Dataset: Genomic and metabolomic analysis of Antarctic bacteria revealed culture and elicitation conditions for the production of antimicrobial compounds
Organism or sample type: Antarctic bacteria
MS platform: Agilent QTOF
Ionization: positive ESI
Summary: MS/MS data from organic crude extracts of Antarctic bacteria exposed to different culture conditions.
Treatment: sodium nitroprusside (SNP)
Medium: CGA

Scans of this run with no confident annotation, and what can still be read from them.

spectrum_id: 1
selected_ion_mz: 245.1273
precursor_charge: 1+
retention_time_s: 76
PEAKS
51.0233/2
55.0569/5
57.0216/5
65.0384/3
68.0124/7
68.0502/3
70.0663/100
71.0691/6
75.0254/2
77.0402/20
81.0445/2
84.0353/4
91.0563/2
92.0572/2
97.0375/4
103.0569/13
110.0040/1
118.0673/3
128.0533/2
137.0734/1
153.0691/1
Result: Ion C14H17N2O2+, likely [M+H]+ of C14H16N2O2; structure open. A better scan would help confirm this.
Assigned peaks: 70.0663 C4H8N+; 68.0124 C3H2NO+

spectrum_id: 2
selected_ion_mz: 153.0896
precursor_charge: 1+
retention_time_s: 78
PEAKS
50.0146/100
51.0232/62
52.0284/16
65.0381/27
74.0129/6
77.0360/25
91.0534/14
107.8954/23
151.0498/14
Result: Ion formula C9H13O2+; adduct and structure open. A better scan would help confirm this.
Assigned peaks: 91.0534 C7H7+ (loss of C2H6O2); 65.0381 C5H5+ (loss of C4H8O2); 51.0232 C4H3+

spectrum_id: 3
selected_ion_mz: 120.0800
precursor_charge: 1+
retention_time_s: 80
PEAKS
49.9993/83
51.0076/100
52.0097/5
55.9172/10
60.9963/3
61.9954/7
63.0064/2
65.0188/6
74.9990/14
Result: Tentative composition C8H10N+. A better scan would help confirm this. Much of the strong signal is not assigned to this ion.

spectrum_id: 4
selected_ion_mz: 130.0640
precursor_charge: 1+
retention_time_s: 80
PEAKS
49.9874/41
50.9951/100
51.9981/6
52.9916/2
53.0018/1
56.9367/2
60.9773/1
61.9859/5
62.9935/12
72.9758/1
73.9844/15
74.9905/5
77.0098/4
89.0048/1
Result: Ion formula C9H8N+; adduct and structure open. A better scan would help confirm this. Much of the strong signal is not assigned to this ion.

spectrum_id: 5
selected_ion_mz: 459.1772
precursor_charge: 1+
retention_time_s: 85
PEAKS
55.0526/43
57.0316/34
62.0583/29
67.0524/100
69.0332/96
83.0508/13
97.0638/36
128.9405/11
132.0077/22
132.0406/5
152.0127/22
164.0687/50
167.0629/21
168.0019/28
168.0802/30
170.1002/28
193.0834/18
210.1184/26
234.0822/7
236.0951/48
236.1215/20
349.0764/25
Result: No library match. No confident formula. Low-mass fragments fit 62.0583 C2H8NO+, 55.0526 C4H7+.

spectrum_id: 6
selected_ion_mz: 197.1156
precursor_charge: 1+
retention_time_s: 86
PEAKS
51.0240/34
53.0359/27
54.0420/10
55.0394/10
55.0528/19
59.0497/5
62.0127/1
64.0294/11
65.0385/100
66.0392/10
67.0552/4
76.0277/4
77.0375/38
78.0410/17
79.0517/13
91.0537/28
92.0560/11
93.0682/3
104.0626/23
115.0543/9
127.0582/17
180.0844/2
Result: Ion C11H17O3+, likely [M+H]+ of C11H16O3; structure open.
Assigned peaks: 115.0543 C9H7+ (loss of C2H10O3); 91.0537 C7H7+; 77.0375 C6H5+; 65.0385 C5H5+; 59.0497 C3H7O+; 55.0528 C4H7+; 51.0240 C4H3+

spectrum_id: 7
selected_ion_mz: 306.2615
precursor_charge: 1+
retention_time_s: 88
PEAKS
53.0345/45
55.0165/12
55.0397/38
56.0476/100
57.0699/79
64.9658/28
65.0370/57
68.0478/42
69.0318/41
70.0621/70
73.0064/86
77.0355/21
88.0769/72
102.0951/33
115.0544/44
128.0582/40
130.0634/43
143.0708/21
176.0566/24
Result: Tentative composition C16H36NO4+. A better scan would help confirm this.

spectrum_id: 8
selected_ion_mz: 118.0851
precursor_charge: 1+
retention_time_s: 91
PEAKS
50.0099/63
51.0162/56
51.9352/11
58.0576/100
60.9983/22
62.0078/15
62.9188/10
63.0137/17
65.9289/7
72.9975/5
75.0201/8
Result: Ion formula C5H12NO2+; adduct and structure open. A better scan would help confirm this. Much of the strong signal is not assigned to this ion.

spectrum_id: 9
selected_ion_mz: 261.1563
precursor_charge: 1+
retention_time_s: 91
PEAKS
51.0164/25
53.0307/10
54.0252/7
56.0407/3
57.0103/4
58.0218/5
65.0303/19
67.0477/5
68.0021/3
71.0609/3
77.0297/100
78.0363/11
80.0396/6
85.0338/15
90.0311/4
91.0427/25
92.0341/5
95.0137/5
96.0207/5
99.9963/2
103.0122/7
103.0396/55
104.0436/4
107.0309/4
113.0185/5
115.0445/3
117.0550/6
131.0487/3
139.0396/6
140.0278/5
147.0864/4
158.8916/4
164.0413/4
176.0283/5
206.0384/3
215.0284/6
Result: Tentative composition C15H21N2O2+. A better scan would help confirm this. Much of the strong signal is not assigned to this ion.

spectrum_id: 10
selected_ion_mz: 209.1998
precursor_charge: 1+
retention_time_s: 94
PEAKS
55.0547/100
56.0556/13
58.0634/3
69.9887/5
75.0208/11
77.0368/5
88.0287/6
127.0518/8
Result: Ion formula C13H25N2+; adduct and structure open. A better scan would help confirm this.
Candidates for C13H24N2 [M+H]+, with the chance of each: N,N'-dicyclohexylmethanimidamide, C(=NC1CCCCC1)NC1CCCCC1, p=0.13; other, p=0.87
Assigned peaks: 77.0368 C6H5+; 55.0547 C4H7+

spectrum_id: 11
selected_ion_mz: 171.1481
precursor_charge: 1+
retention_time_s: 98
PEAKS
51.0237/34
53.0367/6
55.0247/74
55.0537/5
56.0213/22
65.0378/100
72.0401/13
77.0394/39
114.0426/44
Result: Ion C9H19N2O+, likely [M+H]+ of C9H18N2O; structure open. A better scan would help confirm this.
Assigned peaks: 77.0394 C6H5+ (loss of C3H14N2O); 65.0378 C5H5+; 55.0537 C4H7+; 51.0237 C4H3+

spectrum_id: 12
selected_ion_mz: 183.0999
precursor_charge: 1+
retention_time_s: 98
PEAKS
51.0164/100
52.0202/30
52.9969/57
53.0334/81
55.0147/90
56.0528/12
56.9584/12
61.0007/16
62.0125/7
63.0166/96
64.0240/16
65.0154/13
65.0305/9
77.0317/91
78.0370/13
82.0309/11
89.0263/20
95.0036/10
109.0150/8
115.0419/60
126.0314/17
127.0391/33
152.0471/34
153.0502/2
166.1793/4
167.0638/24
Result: Tentative composition C10H15O3+. A better scan would help confirm this. Much of the strong signal is not assigned to this ion.

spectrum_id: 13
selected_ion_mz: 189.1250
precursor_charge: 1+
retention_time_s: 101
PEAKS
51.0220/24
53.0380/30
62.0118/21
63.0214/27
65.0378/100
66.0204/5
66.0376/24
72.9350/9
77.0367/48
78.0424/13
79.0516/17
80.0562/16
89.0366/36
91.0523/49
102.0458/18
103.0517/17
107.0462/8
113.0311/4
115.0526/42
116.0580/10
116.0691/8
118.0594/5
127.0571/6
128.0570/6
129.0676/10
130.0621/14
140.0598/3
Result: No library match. Candidate ion formulas, none certain: C13H17O+ (score 0.53, explains 58%). Under C13H17O+: assigned ions: 115.0526 C9H7+, 91.0523 C7H7+, 89.0366 C7H5+, 77.0367 C6H5+, 65.0378 C5H5+, 63.0214 C5H3+, 53.0380 C4H5+, 51.0220 C4H3+.

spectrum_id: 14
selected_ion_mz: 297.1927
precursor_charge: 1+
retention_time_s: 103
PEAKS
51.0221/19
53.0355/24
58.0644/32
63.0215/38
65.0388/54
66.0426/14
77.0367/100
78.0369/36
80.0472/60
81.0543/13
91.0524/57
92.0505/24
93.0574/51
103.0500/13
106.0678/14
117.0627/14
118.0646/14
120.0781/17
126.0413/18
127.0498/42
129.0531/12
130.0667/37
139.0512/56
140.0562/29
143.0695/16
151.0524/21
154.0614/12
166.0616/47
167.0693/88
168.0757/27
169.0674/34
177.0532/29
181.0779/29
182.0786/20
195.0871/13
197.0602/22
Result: Tentative composition C19H25N2O+. A better scan would help confirm this. Much of the strong signal is not assigned to this ion.

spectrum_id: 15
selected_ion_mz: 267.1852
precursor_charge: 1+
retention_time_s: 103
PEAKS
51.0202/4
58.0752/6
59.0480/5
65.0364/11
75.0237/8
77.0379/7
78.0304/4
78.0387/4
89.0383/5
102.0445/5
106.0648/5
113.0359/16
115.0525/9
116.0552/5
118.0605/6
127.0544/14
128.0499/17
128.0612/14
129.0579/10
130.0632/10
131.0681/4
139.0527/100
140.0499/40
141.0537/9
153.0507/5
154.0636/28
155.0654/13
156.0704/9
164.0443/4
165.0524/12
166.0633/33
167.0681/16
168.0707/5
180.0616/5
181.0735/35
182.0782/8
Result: Reads as calcium adduct ion (CaC14H29NO+).

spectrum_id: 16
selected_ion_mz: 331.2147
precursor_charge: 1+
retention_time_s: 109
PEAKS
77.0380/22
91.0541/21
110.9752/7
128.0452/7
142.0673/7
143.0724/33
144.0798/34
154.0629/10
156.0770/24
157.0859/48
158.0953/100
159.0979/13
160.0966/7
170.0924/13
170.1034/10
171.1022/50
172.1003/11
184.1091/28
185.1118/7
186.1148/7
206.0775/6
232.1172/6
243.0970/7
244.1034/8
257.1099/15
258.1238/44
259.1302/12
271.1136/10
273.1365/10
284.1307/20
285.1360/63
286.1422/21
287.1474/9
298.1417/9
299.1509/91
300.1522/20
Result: Tentatively CN1C(=CC2=[N+](C)c3ccccc3C2(C)C)C(C)(C)c2ccccc21 (C23H27N2, [M]+). Much of the strong signal is not assigned to this ion.
